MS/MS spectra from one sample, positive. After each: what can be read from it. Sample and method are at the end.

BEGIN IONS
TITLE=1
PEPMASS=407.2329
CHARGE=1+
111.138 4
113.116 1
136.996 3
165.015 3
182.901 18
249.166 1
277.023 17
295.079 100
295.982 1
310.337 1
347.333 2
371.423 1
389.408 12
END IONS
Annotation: The ion is C20H39O4S2+. A better scan would help confirm this. Some main peaks are unassigned, so the spectrum may be mixed. RT = 2318 s

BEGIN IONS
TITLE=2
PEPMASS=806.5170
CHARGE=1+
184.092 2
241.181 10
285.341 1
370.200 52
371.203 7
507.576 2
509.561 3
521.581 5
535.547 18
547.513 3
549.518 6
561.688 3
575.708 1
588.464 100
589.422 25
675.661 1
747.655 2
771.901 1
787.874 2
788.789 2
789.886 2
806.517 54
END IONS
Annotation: Ion C48H69N3NaO6+, likely [M+Na]+ of C48H69N3O6; structure open. Likely class: Benzene and substituted derivatives. A better scan would help confirm this. RT = 2330 s.
Chance of each structure for C48H69N3O6 [M+Na]+: 30% Irganox 3114, CC(C)(C)c1cc(Cn2c(=O)n(Cc3cc(C(C)(C)C)c(O)c(C(C)(C)C)c3)c(=O)n(Cc3cc(C(C)(C)C)c(O)c(C(C)(C)C)c3)c2=O)cc(C(C)(C)C)c1O; 70% not listed

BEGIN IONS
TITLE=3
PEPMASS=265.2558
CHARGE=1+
93.071 4 C7H9+
95.087 19 C7H11+
97.066 9 C6H9O+
97.102 21 C7H13+
107.087 6 C8H11+
109.102 15 C8H13+
111.082 11 C7H11O+
111.118 10 C8H15+
121.102 11 C9H13+
123.118 8 C9H15+
125.097 5 C8H13O+
135.118 14 C10H15+
137.134 4 C10H17+
139.113 3 C9H15O+
149.134 11 C11H17+
151.150 4 C11H19+
163.150 5 C12H19+
165.165 3 C12H21+
177.166 4 C13H21+
191.181 3 C14H23+
247.245 20 C18H31+
265.255 100 C18H33O+ (precursor)
END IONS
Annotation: The ion is C18H33O+. Likely class: Fatty Acyls. RT = 2348 s

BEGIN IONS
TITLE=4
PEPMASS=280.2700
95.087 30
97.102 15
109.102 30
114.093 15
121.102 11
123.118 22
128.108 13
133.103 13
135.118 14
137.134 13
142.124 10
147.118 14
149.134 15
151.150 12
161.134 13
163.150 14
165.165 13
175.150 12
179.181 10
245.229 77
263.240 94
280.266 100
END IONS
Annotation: No annotation. RT = 2356 s

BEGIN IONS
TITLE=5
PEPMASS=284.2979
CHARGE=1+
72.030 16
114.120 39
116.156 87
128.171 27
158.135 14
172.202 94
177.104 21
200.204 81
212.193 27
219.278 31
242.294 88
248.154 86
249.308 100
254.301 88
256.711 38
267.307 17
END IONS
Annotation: Ion formula probably C18H38NO+. A better scan would help confirm this. RT = 2367 s

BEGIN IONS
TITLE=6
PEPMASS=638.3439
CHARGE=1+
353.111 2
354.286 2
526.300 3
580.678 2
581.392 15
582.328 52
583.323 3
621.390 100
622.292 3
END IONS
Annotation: Ion formula probably C33H54NO7P2+. Another ion of the same compound would help confirm this. Some main peaks are unassigned, so the spectrum may be mixed. RT = 2373 s

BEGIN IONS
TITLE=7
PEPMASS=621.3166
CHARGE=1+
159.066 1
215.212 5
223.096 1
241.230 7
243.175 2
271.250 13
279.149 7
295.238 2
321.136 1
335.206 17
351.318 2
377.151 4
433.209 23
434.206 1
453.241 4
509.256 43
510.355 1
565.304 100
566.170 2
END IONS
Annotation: The ion is C33H51O7P2+. A better scan would help confirm this. RT = 2401 s

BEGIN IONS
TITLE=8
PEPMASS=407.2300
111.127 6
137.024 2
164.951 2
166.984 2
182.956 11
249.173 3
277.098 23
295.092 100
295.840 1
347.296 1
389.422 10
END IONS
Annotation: The ion is C20H39O4S2+. A better scan would help confirm this. Some main peaks are unassigned, so the spectrum may be mixed. RT = 2408 s

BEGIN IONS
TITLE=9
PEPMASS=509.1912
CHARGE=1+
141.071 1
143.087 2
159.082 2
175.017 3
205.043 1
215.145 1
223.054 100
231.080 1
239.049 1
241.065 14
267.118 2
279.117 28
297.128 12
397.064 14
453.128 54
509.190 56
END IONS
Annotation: Likely metal adduct ion. RT = 2419 s

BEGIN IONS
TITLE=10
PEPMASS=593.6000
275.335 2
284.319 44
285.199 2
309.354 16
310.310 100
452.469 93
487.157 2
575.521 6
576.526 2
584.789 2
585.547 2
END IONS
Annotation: Ion formula probably C38H77N2O2+. RT = 2423 s

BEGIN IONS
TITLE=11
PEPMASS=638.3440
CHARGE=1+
400.153 1
525.435 1
526.296 4
581.273 19
582.281 100 C29H46NO7P2+
583.188 7
620.737 4
621.349 53
622.319 2
629.488 11
END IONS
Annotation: Ion formula probably C33H54NO7P2+. Another ion of the same compound would help confirm this. RT = 2435 s

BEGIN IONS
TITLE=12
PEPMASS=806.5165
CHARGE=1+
241.070 10 C9H14NaO6+
242.081 1
370.171 54 C21H24NO5+
371.168 8
507.531 2
509.499 2
521.572 4
523.469 1
535.611 11
549.581 4
561.680 2
563.795 2
588.393 100
589.399 22
747.540 1
770.625 2
788.676 2
789.511 2
790.153 1
END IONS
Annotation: Ion C48H69N3NaO6+, likely [M+Na]+ of C48H69N3O6; structure open. Likely class: Benzene and substituted derivatives. A better scan would help confirm this. RT = 2458 s.
Chance of each structure for C48H69N3O6 [M+Na]+: 30% Irganox 3114, CC(C)(C)c1cc(Cn2c(=O)n(Cc3cc(C(C)(C)C)c(O)c(C(C)(C)C)c3)c(=O)n(Cc3cc(C(C)(C)C)c(O)c(C(C)(C)C)c3)c2=O)cc(C(C)(C)C)c1O; 70% not listed

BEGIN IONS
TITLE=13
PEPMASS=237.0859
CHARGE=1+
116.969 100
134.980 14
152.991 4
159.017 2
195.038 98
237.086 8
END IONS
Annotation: Reads as calcium adduct ion (CaC8H21O3S+). RT = 2467 s

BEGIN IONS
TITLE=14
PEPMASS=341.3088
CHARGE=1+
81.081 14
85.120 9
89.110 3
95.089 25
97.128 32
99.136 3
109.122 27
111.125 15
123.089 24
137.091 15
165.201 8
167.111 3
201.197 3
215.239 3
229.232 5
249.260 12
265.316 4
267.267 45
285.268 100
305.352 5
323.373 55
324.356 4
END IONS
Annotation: The ion is C21H41O3+. A better scan would help confirm this. Some main peaks are unassigned, so the spectrum may be mixed. RT = 2478 s

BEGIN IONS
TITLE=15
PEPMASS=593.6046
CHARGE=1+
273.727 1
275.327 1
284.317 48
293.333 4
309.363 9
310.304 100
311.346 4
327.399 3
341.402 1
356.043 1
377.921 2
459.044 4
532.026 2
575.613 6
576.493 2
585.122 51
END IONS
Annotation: Ion formula probably C38H77N2O2+. A better scan would help confirm this. Some main peaks are unassigned, so the spectrum may be mixed. RT = 2495 s

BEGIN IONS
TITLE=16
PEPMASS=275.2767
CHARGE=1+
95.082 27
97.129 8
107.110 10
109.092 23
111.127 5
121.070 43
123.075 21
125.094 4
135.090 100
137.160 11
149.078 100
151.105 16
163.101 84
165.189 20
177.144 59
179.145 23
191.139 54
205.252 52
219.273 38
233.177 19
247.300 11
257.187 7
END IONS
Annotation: The ion is C20H35+. A better scan would help confirm this. Some main peaks are unassigned, so the spectrum may be mixed. RT = 2501 s

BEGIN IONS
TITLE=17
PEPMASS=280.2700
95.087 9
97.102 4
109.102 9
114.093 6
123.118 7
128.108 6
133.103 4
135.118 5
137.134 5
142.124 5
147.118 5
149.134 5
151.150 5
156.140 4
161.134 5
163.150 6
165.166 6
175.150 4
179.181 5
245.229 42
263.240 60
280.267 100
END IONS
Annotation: Unknown. RT = 2515 s

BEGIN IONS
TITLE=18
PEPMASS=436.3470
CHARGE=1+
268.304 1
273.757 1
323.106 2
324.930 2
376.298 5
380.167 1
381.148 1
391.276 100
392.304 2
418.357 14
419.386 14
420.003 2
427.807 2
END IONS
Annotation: Candidate ion formulas, none certain: C26H46NO4+ (43% of fragment height). RT = 2527 s

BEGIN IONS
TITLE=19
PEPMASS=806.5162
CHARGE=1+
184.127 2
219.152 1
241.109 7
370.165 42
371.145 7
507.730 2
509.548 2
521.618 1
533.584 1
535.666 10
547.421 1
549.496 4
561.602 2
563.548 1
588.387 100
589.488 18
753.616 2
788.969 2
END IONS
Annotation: Ion C48H69N3NaO6+, likely [M+Na]+ of C48H69N3O6; structure open. A better scan would help confirm this. RT = 2530 s.
Chance of each structure for C48H69N3O6 [M+Na]+: 30% Irganox 3114, CC(C)(C)c1cc(Cn2c(=O)n(Cc3cc(C(C)(C)C)c(O)c(C(C)(C)C)c3)c(=O)n(Cc3cc(C(C)(C)C)c(O)c(C(C)(C)C)c3)c2=O)cc(C(C)(C)C)c1O; 70% not listed

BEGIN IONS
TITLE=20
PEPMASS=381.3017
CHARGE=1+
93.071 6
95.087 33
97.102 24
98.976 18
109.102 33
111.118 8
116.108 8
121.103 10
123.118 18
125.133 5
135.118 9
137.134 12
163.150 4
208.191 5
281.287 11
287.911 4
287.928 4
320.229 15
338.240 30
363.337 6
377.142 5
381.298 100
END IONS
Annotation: Small ions: 163.150 C12H19+, 137.134 C10H17+, 125.133 C9H17+, 123.118 C9H15+, 121.103 C9H13+, 111.118 C8H15+, 97.102 C7H13+, 95.087 C7H11+, 93.071 C7H9+. RT = 2555 s

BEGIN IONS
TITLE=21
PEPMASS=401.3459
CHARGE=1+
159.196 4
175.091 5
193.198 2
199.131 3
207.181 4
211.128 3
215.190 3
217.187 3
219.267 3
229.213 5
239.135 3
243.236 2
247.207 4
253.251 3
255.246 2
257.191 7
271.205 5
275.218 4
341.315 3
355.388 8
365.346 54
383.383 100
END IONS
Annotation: The ion is C27H45O2+. A better scan would help confirm this. Some main peaks are unassigned, so the spectrum may be mixed. RT = 2574 s

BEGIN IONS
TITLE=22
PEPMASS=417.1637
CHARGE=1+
117.011 100
119.087 2
133.103 2
147.022 26 C5H8O3P+
147.118 21 C11H15+
153.140 11
159.023 4
161.135 3
165.033 30
189.166 2
210.994 6 C5H9O5P2+
215.084 4
215.146 3
223.055 3
229.005 19 C5H11O6P2+
269.252 2
279.116 3
305.037 9 C11H15O6P2+
331.090 4 C14H21O5P2+
361.100 29 C15H23O6P2+
387.151 3
417.163 100 C19H31O6P2+ (precursor)
END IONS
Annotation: Tentatively CC(C)(C)c1ccc(OP2OCC3(COP(O)OC3)CO2)c(C(C)(C)C)c1 or a related isomer (C19H30O6P2, [M+H]+). RT = 2577 s.
Chance of each structure for C19H30O6P2 [M+H]+: 34% CC(C)(C)c1ccc(OP2OCC3(COP(O)OC3)CO2)c(C(C)(C)C)c1; 3% CC(C)(C)c1cccc(C(C)(C)C)c1OP1OCC2(COP(O)OC2)CO1 (in silico); 63% not listed

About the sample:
Source: Mus musculus
MS platform: LTQ Orbitrap Velos
Preparation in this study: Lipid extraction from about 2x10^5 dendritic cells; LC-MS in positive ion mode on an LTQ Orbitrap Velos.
Sample: material: dendritic cells; time: 8 h; treatment: mock inoculum; method: lipidomics, positive mode, LTQ Orbitrap Velos
Project: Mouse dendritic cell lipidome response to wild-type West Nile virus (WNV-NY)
Tags: omics, proteomics, West Nile virus
Accession: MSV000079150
